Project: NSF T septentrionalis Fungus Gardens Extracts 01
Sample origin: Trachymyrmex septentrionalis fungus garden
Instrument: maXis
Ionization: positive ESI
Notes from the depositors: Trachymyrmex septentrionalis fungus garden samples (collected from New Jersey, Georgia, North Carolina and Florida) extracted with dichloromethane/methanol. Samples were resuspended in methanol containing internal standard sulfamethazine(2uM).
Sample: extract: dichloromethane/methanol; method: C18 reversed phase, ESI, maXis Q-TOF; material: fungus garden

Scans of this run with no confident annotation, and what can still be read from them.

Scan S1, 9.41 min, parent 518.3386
235.051, int 0.15 [C12H12O3P+]
291.115, int 0.49 [C16H20O3P+]
292.117, int 0.08
347.177, int 1.00 [C20H28O3P+]
348.179, int 0.19
403.241, int 0.07 [C24H36O3P+]
481.288, int 0.04
ID: Likely formula C30H45O4P ([M+NH4]+, ion C30H49NO4P+).
Candidates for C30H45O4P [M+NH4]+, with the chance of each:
CC(=O)OP(Oc1ccc(C(C)(C)C)cc1C(C)(C)C)Oc1ccc(C(C)(C)C)cc1C(C)(C)C (in silico): 0.20
not listed: 0.80

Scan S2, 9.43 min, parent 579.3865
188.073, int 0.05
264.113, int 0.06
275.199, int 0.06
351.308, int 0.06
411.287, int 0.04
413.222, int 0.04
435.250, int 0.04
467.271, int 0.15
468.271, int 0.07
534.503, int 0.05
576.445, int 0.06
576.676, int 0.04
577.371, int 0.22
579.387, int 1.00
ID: No confident match or formula.

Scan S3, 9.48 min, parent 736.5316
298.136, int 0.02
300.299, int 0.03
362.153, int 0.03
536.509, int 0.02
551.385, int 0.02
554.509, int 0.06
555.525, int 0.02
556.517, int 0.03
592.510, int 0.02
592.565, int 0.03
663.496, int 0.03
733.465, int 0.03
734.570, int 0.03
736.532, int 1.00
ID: Composition C40H75NNaO9+; not identified further. Another ion of the same compound would help confirm this.

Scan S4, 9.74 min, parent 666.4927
200.164, int 0.12 [C11H22NO2+]
216.139, int 0.24 [C14H18NO+]
218.151, int 0.20
232.129, int 0.11
234.150, int 0.18
235.132, int 0.13 [C14H19O3+]
244.136, int 0.48
262.145, int 0.26 [C15H20NO3+]
263.155, int 0.13
280.154, int 0.28 [C15H22NO4+]
290.139, int 0.42 [C16H20NO4+]
308.147, int 1.00
309.144, int 0.13
663.552, int 0.13
ID: Best ion formula, uncertain: C38H68NO8+. Another ion of the same compound would help confirm this.

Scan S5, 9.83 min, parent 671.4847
247.132, int 0.15 [C15H19O3+]
337.272, int 0.12
359.256, int 0.20 [C21H36NaO3+]
431.274, int 0.30
432.278, int 0.17
487.333, int 0.20
498.337, int 0.16
542.410, int 0.13
575.508, int 0.12
583.397, int 1.00 [C34H56NaO6+ loss of C5H12O]
584.401, int 0.35
653.469, int 0.19
669.503, int 0.14
671.485, int 0.17 [C39H68NaO7+ (precursor)]
ID: Best ion formula, uncertain: C39H68NaO7+.

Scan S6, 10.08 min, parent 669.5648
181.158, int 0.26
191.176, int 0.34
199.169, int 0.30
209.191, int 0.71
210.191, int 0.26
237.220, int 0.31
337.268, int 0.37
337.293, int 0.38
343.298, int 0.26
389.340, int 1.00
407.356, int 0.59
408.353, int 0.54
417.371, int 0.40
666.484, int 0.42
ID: Best ion formula, uncertain: C40H77O7+. This scan alone may not settle the call. Much of the strong signal is not assigned to this ion.

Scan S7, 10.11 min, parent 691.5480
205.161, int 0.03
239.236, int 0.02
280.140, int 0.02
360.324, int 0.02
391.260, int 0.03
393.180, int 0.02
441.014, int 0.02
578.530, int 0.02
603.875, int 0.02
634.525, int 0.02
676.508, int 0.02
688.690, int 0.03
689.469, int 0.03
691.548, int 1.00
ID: Best ion formula, uncertain: C40H76NaO7+. Another ion of the same compound would help confirm this.

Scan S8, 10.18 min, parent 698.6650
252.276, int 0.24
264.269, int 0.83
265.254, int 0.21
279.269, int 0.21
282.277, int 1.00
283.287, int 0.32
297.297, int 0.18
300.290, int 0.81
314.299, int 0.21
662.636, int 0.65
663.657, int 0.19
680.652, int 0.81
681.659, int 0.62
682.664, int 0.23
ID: Composition C43H88NO5+; not identified further. This scan alone may not settle the call.

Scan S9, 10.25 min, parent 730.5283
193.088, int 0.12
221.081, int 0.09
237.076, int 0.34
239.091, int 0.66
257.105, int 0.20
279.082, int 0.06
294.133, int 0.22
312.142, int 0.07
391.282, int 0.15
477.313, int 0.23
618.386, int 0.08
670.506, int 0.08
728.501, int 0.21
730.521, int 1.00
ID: Precursor loses C2H4O2 to 670.506. Formula candidates: C40H76NO8S+ (score 0.64, explains 89%). The first would be C40H75NO8S as [M+H]+. Under C40H76NO8S+: fragments: 670.506 C38H72NO6S+, 391.282 C24H39O4+, 312.142 C19H22NOS+, 294.133 C15H20NO5+, 279.082 C18H15OS+, 257.105 C9H21O6S+, 239.091 C12H15O5+, 237.076 C12H13O5+, 221.081 C12H13O4+.

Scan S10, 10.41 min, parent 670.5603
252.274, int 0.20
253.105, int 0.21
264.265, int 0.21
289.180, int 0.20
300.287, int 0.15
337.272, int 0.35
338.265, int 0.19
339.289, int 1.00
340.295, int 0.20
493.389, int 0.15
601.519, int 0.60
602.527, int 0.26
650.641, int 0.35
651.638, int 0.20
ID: Composition C39H76NO7+; not identified further. This scan alone may not settle the call.

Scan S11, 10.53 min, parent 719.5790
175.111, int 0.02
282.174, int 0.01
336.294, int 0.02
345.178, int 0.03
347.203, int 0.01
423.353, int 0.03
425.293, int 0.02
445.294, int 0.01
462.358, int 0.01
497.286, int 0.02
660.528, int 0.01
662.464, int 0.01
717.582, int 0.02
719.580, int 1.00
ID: Best ion formula, uncertain: C42H80NaO7+. Another ion of the same compound would help confirm this.

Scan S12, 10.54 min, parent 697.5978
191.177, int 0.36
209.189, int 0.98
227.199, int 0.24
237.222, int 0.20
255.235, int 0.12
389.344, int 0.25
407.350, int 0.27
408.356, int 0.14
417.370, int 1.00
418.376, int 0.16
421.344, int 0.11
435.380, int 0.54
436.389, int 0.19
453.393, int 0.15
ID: Best ion formula, uncertain: C42H81O7+. This scan alone may not settle the call.

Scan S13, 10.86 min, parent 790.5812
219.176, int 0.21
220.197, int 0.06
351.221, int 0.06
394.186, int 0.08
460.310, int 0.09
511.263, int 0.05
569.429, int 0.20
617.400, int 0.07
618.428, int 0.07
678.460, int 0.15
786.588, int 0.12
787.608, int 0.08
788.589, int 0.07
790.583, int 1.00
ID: Best ion formula, uncertain: C44H81NNaO9+. Another ion of the same compound would help confirm this.

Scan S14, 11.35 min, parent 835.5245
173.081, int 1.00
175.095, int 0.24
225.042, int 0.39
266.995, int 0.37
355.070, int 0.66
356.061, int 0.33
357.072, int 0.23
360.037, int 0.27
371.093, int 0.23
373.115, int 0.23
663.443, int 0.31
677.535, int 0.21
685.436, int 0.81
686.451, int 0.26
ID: Likely siloxane background ion. This scan alone may not settle the call.

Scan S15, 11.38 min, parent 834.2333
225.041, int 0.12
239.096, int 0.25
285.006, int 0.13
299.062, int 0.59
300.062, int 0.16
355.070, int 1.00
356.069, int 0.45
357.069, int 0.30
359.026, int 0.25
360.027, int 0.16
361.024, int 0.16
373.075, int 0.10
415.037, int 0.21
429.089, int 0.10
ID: Likely siloxane background ion.
